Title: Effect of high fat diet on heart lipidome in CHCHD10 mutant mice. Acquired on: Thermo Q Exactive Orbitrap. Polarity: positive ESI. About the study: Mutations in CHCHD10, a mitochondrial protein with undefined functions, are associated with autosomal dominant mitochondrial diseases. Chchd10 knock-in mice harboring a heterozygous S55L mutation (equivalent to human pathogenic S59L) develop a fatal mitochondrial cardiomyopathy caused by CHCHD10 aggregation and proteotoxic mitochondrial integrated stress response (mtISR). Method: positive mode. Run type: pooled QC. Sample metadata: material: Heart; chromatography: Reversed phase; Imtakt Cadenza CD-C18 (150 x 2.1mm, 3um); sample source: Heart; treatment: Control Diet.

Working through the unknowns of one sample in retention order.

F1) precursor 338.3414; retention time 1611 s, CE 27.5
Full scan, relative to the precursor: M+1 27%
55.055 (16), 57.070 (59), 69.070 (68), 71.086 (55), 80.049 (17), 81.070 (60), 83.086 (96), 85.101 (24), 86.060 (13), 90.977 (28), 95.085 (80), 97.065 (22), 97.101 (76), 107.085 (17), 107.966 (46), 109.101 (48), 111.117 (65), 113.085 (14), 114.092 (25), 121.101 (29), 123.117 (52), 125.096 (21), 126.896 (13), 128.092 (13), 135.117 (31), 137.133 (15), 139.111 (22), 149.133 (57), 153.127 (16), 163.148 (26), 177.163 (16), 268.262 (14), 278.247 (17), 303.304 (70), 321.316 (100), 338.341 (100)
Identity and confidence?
Composition C22H44NO+; not identified further. Likely class: Fatty Acyls. Estimated probability 1.00.
Peak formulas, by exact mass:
338.341 precursor
303.304 C22H39+ (H2O + NH3 lost)
268.262 C17H34NO+ (C5H10 lost)
177.163 C13H21+
163.148 C12H19+
153.127 C10H17O+
149.133 C11H17+
139.111 C9H15O+
137.133 C10H17+
135.117 C10H15+
125.096 C8H13O+
123.117 C9H15+
121.101 C9H13+
114.092 C6H12NO+
111.117 C8H15+
109.101 C8H13+
107.085 C8H11+
97.101 C7H13+
97.065 C6H9O+
95.085 C7H11+
86.060 C4H8NO+
85.101 C6H13+
83.086 C6H11+
81.070 C6H9+
80.049 C5H6N+
71.086 C5H11+
69.070 C5H9+
57.070 C4H9+
55.055 C4H7+

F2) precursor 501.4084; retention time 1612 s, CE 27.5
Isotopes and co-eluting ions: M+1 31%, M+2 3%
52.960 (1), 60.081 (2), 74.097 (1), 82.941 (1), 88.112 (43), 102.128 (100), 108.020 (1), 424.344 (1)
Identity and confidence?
Fragments with one fitting formula: 102.128 C6H16N+, 88.112 C5H14N+.

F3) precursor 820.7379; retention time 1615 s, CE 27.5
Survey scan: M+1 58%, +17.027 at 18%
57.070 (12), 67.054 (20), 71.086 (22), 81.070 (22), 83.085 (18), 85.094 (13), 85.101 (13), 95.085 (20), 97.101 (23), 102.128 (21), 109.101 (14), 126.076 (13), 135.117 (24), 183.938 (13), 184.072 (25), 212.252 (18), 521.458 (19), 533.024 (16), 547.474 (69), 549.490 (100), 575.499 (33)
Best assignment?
Composition C51H98NO6+; not identified further.

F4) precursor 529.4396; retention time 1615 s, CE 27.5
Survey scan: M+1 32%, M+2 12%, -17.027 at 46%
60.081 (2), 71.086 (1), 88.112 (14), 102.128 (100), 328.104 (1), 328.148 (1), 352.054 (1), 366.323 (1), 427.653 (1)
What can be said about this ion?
Fragments with one fitting formula: 102.128 C6H16N+, 88.112 C5H14N+.

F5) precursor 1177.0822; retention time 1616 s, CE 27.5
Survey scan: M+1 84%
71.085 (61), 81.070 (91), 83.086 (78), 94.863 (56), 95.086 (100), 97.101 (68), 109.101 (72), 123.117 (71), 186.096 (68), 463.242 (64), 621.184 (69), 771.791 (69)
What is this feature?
Tentative composition C77H142NO6+. Estimated probability 0.55.
Peak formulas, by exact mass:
123.117 C9H15+
109.101 C8H13+
97.101 C7H13+
95.086 C7H11+
83.086 C6H11+
81.070 C6H9+
71.085 C5H11+

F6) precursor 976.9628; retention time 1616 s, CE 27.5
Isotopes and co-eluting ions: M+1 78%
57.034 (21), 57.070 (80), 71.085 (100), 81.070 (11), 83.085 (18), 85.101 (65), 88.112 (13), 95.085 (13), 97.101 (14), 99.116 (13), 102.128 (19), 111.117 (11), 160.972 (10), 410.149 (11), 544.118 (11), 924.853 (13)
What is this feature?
Fragments with one fitting formula: 111.117 C8H15+, 102.128 C6H16N+, 99.116 C7H15+, 97.101 C7H13+, 95.085 C7H11+, 88.112 C5H14N+, 85.101 C6H13+, 83.085 C6H11+, 81.070 C6H9+, 71.085 C5H11+, 57.070 C4H9+, 57.034 C3H5O+.

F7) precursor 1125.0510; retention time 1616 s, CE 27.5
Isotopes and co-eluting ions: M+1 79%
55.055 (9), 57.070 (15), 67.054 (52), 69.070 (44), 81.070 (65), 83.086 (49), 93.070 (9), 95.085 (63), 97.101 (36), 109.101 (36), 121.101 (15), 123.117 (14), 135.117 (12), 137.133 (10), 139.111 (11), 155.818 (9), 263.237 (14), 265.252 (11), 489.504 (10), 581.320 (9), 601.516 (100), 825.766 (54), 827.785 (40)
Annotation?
Tentative composition C73H138NO6+. Estimated probability 0.80.
Peak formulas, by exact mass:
827.785 C55H103O4+
825.766 C55H101O4+
489.504 C34H65O+
265.252 C18H33O+
263.237 C18H31O+
139.111 C9H15O+
137.133 C10H17+
135.117 C10H15+
123.117 C9H15+
121.101 C9H13+
109.101 C8H13+
97.101 C7H13+
95.085 C7H11+
93.070 C7H9+
83.086 C6H11+
81.070 C6H9+
69.070 C5H9+
67.054 C5H7+
57.070 C4H9+
55.055 C4H7+

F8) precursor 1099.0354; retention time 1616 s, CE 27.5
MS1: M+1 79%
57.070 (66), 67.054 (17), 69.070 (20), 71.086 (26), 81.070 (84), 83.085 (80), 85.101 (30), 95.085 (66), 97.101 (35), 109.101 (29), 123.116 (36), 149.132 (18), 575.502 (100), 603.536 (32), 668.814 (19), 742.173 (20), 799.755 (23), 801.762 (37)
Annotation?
Composition C71H136NO6+; not identified further. Estimated probability 0.96.
Peak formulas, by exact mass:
799.755 C53H99O4+
149.132 C11H17+
123.116 C9H15+
109.101 C8H13+
97.101 C7H13+
95.085 C7H11+
85.101 C6H13+
83.085 C6H11+
81.070 C6H9+
71.086 C5H11+
69.070 C5H9+
67.054 C5H7+
57.070 C4H9+

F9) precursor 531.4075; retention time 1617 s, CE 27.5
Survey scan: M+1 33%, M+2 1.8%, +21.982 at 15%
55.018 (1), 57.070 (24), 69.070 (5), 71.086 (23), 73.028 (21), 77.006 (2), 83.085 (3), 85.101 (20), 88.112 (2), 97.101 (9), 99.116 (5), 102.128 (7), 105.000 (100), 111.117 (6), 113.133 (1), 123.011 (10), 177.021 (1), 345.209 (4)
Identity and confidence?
[M+H]+ of C30H58O5S; probably CCCCCCCCCCCCOC(=O)CCSCCC(=O)OCCCCCCC(O)CCCCC or a near isomer. Estimated probability 0.86.
Peak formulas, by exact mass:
123.011 C3H7O3S+
111.117 C8H15+
105.000 C3H5O2S+
99.116 C7H15+
97.101 C7H13+
85.101 C6H13+
73.028 C3H5O2+
71.086 C5H11+
69.070 C5H9+
57.070 C4H9+
Structure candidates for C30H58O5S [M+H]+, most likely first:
Didodecyl 3,3'-sulphinylbispropionate, CCCCCCCCCCCCOC(=O)CC[S+]([O-])CCC(=O)OCCCCCCCCCCCC 30%
CCCCCCCCCCCCOC(=O)CCSCCC(=O)OCCCCCCC(O)CCCCC 5%
CCCCCCCCCCCCOC(=O)CCSCC(O)C(=O)OCCCCCCCCCCCC 4%
CC(C)CCCCCCCCCOC(=O)CC[S+]([O-])CCC(=O)OCCCCCCCCCC(C)C (in silico) 3%
CCCCCCCCCCCCOC(=O)CCSCCC(=O)OCCCCCCCCCCCCO (in silico) 3%
none of these 55%

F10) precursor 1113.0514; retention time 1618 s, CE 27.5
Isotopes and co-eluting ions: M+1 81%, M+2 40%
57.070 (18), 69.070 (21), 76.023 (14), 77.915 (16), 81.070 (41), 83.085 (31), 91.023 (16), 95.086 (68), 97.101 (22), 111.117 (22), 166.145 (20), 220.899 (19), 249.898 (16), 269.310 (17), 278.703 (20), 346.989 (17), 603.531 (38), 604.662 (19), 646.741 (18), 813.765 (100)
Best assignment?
Likely formula C72H134O6 ([M+NH4]+, ion C72H138NO6+). Likely class: Glycerolipids. This scan alone may not settle the call. Estimated probability 0.91.
Peak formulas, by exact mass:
813.765 C54H101O4+
111.117 C8H15+
97.101 C7H13+
95.086 C7H11+
83.085 C6H11+
81.070 C6H9+
69.070 C5H9+
57.070 C4H9+

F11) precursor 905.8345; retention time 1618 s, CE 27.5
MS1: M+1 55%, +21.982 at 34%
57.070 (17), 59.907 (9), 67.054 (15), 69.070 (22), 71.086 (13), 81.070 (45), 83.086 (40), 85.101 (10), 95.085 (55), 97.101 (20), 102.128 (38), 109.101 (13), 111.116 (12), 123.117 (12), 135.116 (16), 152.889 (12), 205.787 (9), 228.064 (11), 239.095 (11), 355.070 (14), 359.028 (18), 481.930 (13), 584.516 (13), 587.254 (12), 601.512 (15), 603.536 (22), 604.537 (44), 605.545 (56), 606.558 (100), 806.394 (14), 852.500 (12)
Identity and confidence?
Fragments with one fitting formula: 135.116 C10H15+, 123.117 C9H15+, 111.116 C8H15+, 109.101 C8H13+, 102.128 C6H16N+, 97.101 C7H13+, 95.085 C7H11+, 85.101 C6H13+, 83.086 C6H11+, 81.070 C6H9+, 71.086 C5H11+, 69.070 C5H9+, 67.054 C5H7+, 57.070 C4H9+.

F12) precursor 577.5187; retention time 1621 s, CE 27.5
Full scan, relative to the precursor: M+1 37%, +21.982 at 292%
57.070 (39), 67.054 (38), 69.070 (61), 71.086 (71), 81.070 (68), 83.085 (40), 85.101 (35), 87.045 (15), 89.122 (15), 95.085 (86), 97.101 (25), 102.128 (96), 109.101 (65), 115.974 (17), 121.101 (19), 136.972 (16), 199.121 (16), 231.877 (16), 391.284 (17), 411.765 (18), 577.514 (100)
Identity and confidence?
Fragments with one fitting formula: 121.101 C9H13+, 109.101 C8H13+, 102.128 C6H16N+, 97.101 C7H13+, 95.085 C7H11+, 85.101 C6H13+, 83.085 C6H11+, 81.070 C6H9+, 71.086 C5H11+, 69.070 C5H9+, 67.054 C5H7+, 57.070 C4H9+.

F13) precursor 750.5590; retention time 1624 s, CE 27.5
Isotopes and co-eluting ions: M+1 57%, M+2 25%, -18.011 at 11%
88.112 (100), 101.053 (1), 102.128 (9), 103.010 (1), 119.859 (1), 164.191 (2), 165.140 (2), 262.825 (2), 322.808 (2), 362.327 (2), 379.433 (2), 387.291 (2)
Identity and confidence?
Fragments with one fitting formula: 102.128 C6H16N+, 88.112 C5H14N+.

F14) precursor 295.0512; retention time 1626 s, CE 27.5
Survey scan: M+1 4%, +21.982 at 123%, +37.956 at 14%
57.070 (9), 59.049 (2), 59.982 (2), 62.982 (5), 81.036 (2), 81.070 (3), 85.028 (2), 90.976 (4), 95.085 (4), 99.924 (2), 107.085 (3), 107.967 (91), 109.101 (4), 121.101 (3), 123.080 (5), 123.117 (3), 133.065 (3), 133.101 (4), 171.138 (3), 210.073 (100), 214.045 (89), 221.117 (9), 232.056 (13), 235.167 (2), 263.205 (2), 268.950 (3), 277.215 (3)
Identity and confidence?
Fragments with one fitting formula: 57.070 C4H9+.

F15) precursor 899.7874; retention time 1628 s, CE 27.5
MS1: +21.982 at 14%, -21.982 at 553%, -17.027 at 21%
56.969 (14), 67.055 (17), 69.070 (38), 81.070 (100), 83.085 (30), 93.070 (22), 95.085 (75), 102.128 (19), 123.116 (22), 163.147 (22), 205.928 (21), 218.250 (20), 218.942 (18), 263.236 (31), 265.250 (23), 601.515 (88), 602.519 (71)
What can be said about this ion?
Tentative composition C57H104NO6+.
